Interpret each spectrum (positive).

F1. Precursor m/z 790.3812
m/z 105.0689   46 C8H9+, 267.1217   48 C14H19O5+, 387.1801   1000 C22H27O6+, 404.2062   665 C22H30NO6+, 415.2118   44 C24H31O6+, 454.1696   42 C21H28NO10+, 790.3884   349.
Best ion formula, uncertain: C44H56NO12+. This ion alone may not settle the call. (p = 0.68). Elutes at 0.6 min.

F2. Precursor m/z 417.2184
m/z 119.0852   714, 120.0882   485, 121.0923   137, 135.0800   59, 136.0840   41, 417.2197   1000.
Ranked ion formulas (unconfirmed): C26H29N2O3+ (score 0.76, explains 80%); C18H33N4O5S+ (score 0.09, explains 84%). The first would be C26H28N2O3 as [M+H]+. Assuming C26H29N2O3+: fragments: 135.0800 C9H11O+, 119.0852 C9H11+. Elutes at 0.6 min.

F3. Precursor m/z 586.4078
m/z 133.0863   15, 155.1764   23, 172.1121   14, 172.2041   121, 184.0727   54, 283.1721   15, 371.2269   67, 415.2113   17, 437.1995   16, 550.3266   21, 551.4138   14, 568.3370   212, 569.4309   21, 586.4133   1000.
Small ions: 172.1121 C12H14N+, 133.0863 C6H13O3+. Elutes at 0.6 min.

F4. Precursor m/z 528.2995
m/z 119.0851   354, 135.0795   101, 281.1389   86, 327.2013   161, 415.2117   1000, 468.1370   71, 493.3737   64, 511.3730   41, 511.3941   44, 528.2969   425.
Ranked ion formulas (unconfirmed): C30H42NO7+ (score 0.17, explains 73%); C27H46NO7S+ (score 0.12, explains 76%). Small ions: 119.0851 C9H11+. Elutes at 0.6 min.

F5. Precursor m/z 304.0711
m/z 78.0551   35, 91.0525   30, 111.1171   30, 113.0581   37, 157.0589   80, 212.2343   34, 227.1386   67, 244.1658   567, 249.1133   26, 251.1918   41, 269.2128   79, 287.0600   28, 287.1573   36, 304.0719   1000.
Small ions: 78.0551 C2H8NO2+. Elutes at 0.5 min.

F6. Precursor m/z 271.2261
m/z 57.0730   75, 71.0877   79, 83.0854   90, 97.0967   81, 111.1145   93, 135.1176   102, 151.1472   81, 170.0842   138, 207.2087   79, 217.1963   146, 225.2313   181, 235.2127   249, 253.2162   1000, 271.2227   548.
Ranked ion formulas (unconfirmed): C16H31O3+ (score 0.73, explains 36%). Assuming C16H31O3+: peaks explained: 253.2162 C16H29O2+, 207.2087 C15H27+, 151.1472 C11H19+, 135.1176 C10H15+, 83.0854 C6H11+. Elutes at 0.7 min.

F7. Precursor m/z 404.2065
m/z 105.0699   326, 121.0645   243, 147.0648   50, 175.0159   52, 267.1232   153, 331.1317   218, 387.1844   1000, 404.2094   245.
Ion C22H30NO6+, likely [M+NH4]+ of C22H26O6; structure open. Elutes at 0.6 min.

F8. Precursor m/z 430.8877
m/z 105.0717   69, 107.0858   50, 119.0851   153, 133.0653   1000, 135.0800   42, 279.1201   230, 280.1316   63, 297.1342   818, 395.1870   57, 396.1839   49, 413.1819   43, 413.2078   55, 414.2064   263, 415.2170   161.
Small ions: 119.0851 C9H11+, 107.0858 C8H11+. Elutes at 0.6 min.

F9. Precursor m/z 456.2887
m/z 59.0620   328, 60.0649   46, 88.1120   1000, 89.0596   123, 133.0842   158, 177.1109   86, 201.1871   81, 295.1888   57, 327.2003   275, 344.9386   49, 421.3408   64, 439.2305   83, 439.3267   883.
Small ions: 89.0596 C4H9O2+, 88.1120 C5H14N+. Elutes at 0.8 min.

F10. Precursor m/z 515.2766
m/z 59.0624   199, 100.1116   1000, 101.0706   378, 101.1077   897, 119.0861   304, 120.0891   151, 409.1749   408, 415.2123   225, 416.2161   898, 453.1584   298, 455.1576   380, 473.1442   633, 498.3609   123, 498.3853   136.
Small ions: 119.0861 C9H11+, 101.1077 C5H13N2+, 101.0706 C4H9N2O+, 100.1116 C6H14N+. Elutes at 0.8 min.

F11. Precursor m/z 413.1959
m/z 105.0705   56 C8H9+, 107.0881   37, 111.0433   43 C6H7O2+, 119.0852   69 C9H11+, 129.0527   62, 133.0635   881 C9H9O+, 135.0804   45 C9H11O+, 261.1120   38 C15H17O4+ (loss of C9H12O2), 263.1288   292 C15H19O4+ (loss of C9H10O2), 279.1231   788 C15H19O5+ (loss of C9H10O), 395.1871   129 C24H27O5+ (loss of H2O), 396.2989   72, 413.1963   1000 precursor.
Ion C24H29O6+, likely [M+H]+ of C24H28O6; structure open. (p = 0.89). Elutes at 0.8 min.

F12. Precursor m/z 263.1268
m/z 67.0525   69, 71.0551   65, 95.0480   88 C6H7O+ (loss of C7H13NaO3), 101.0036   58, 104.9932   190 C4H2NaO2+ (loss of C9H18O2), 113.0565   124 C4H10NaO2+ (loss of C9H10O2), 119.0852   85 C9H11+ (loss of C4H9NaO4), 121.0233   85, 133.0641   550 C9H9O+ (loss of C4H11NaO3), 143.0200   155, 149.1280   63, 159.1143   114, 217.1117   57, 263.1267   1000 precursor.
Best ion formula, uncertain: C13H20NaO4+. (p = 0.69). Elutes at 0.8 min.

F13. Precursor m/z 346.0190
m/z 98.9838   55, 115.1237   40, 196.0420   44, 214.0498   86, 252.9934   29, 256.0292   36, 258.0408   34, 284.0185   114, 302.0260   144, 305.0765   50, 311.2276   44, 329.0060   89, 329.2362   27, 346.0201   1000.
Reads as metal adduct ion. (p = 0.65). Elutes at 0.5 min.

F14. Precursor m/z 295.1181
m/z 105.0686   123 C8H9+ (loss of C7H10O6), 127.0390   50 C6H7O3+ (loss of C9H12O3), 133.0633   1000 C9H9O+ (loss of C6H10O5), 151.0732   73, 162.1003   70, 277.1075   108 C15H17O5+ (loss of H2O), 277.2153   281, 278.1797   60, 295.1189   725 precursor.
Composition C15H19O6+; not identified further. A better scan would help confirm this. (p = 0.94). Elutes at 0.7 min.

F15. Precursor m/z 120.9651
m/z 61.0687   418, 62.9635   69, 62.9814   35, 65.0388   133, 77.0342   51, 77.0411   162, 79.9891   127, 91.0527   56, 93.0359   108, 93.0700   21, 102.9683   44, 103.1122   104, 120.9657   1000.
No annotation. Elutes at 0.5 min.

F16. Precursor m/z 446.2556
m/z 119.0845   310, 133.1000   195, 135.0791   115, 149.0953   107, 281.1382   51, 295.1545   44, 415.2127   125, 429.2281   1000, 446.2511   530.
Losses from the precursor: NH3 to 429.2281, CH5N to 415.2127. Elutes at 0.7 min.

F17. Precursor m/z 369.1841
m/z 83.0489   99 C5H7O+, 173.0946   51 C12H13O+ (loss of C9H12N2O3), 175.0169   74, 257.0562   117 C13H9N2O4+ (loss of C8H16), 313.1194   1000 C17H17N2O4+ (loss of C4H8), 369.1809   849 precursor.
Best ion formula, uncertain: C21H25N2O4+. (p = 0.73). Elutes at 0.8 min.

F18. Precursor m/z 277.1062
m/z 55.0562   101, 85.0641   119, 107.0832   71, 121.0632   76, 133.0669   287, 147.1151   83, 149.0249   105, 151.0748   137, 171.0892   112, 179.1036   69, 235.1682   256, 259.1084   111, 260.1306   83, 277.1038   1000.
Best ion formula, uncertain: C13H18NaO5+. Elutes at 0.8 min.

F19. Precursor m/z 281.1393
m/z 69.0352   130, 85.0281   44 C4H5O2+ (loss of C11H16O3), 91.0531   72 C7H7+ (loss of C8H14O5), 105.0692   44 C8H9+ (loss of C7H12O5), 107.0850   316 C8H11+ (loss of C7H10O5), 129.0536   79 C6H9O3+ (loss of C9H12O2), 133.0632   114 C9H9O+ (loss of C6H12O4), 135.0793   953 C9H11O+ (loss of C6H10O4), 147.0647   152 C6H11O4+ (loss of C9H10O), 149.0234   265 C8H5O3+ (loss of C7H16O2), 150.0258   398, 151.0275   458, 207.0892   91, 281.1385   1000 precursor.
Ion C15H21O5+, likely [M+H]+ of C15H20O5; structure open. (p = 0.75). Elutes at 0.5 min.

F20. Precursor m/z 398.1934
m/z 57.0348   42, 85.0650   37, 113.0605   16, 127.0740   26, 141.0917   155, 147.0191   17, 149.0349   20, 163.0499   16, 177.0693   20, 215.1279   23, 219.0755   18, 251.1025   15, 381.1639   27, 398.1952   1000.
Ranked ion formulas (unconfirmed): C18H28N3O7+ (score 0.67, explains 75%). Assuming C18H28N3O7+: assigned ions: 381.1639 C18H25N2O7+, 251.1025 C12H15N2O4+, 219.0755 C11H11N2O3+, 215.1279 C11H19O4+, 177.0693 C14H9+, 163.0499 C8H7N2O2+, 149.0349 C7H5N2O2+, 141.0917 C8H13O2+, 113.0605 C6H9O2+, 85.0650 C5H9O+. Losses from the precursor: NH3 to 381.1639. Elutes at 0.5 min.

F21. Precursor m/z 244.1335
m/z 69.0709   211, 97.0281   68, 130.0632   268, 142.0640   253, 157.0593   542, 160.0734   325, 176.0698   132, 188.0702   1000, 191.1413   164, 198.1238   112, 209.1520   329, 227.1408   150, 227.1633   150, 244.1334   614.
Composition C15H18NO2+; not identified further. A better scan would help confirm this. Elutes at 0.5 min.

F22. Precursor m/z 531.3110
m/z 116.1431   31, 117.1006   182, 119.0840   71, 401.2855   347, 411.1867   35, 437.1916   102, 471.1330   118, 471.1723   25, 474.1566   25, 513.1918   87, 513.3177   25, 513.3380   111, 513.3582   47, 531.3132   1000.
Small ions: 116.1431 C7H18N+. Elutes at 0.8 min.

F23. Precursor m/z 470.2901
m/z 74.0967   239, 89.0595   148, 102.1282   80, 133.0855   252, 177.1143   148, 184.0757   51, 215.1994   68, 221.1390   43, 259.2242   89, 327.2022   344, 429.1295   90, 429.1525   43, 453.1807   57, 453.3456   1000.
Small ions: 102.1282 C6H16N+, 89.0595 C4H9O2+, 74.0967 C4H12N+. Elutes at 0.9 min.

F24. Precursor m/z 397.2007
m/z 119.0847   797 C9H11+, 133.0640   57 C9H9O+, 135.0798   67 C9H11O+, 263.1268   323 C15H19O4+ (loss of C9H10O), 337.2064   50, 397.2027   1000 precursor.
Composition C24H29O5+; not identified further. (p = 0.94). Elutes at 1.0 min.
Chance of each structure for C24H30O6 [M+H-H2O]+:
- Dimethyldibenzylidene sorbitol, Cc1ccc(C2OC3COC(c4ccc(C)c(C)c4)OC3C(C(O)CO)O2)cc1C (0.21)
- Cc1ccc(C)c(C2OC3COC(c4cc(C)ccc4C)OC3C(C(O)CO)O2)c1 (0.04)
- other (0.75)

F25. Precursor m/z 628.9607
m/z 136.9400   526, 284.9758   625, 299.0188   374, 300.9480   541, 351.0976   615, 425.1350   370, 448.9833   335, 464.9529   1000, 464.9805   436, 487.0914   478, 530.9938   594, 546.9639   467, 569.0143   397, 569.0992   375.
Reads as inorganic or metal-containing ion. A better scan would help confirm this. (p = 0.75). Elutes at 0.5 min.

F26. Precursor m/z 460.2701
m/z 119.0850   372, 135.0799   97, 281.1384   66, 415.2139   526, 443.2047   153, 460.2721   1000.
Best ion formula, uncertain: C26H38NO6+. Elutes at 0.6 min.

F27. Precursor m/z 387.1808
m/z 105.0700   804 C8H9+, 121.0642   83 C8H9O+, 160.9000   98, 281.1005   35 C14H17O6+ (loss of C8H10), 305.0696   47, 319.0897   35, 387.1809   1000 precursor.
Tentatively Cc1ccc(C2OC3COC(c4ccc(C)cc4)OC3C(C(O)CO)O2)cc1 (C22H26O6, [M+H]+). (p = 0.55). Elutes at 0.5 min.
Chance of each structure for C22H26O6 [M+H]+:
- Cc1ccc(C2OC3COC(c4ccc(C)cc4)OC3C(C(O)CO)O2)cc1 (0.55)
- Cc1ccccc1C1(C)OC2COC(c3ccccc3)OC2C(C(O)CO)O1 (0.04)
- Cc1ccc(C2OCC(C3OC(c4ccc(C)cc4)OC3C(O)CO)O2)cc1 (0.04)
- Cc1cccc(C2OC3COC(c4cccc(C)c4)OC3C(C(O)CO)O2)c1 (0.03)
- other (0.34)

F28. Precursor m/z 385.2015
m/z 133.0641   1000 C9H9O+, 251.1281   554 C14H19O4+ (loss of C9H10O), 385.2047   163.
Ion C23H29O5+, likely [M+H]+ of C23H28O5; structure open. (p = 0.86). Elutes at 1.0 min.

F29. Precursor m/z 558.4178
m/z 89.0599   20 C4H9O2+, 119.0843   13 C9H11+, 133.0851   45 C6H13O3+, 143.1180   19, 144.1167   31, 177.1128   26 C8H17O4+, 184.0720   17 C9H12O4+•, 221.1410   13, 415.2506   98 C18H39O10+ (loss of C9H21N), 440.2222   14, 457.2213   22, 498.1996   36, 541.3962   161 C27H57O10+ (loss of NH3), 558.4199   1000 precursor.
Tentatively CCCCCCCCCOCCOCCOCCOCCOCCOCCOCCOCCOCCO (C27H56O10, [M+NH4]+). (p = 0.54). Elutes at 0.8 min.
Chance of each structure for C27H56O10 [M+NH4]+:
- CCCCCCCCCOCCOCCOCCOCCOCCOCCOCCOCCOCCO (0.54)
- other (0.46)

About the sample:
Species: Mus musculus
Treatment: high-fat diet, diet reversed to control
Material: plasma
Time: 24 weeks of age
Strain: C57BL/6
Title: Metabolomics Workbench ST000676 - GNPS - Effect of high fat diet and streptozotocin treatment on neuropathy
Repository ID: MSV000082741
